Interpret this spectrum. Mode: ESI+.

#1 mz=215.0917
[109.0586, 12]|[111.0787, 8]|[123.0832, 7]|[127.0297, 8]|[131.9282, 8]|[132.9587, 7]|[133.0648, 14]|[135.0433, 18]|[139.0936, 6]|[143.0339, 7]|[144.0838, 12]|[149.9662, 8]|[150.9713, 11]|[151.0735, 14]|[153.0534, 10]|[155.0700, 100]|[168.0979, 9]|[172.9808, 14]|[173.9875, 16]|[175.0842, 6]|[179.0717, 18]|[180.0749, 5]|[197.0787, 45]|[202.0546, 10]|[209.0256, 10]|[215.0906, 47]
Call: Tentative composition C10H15O5+. It comes off at 1.1 min.
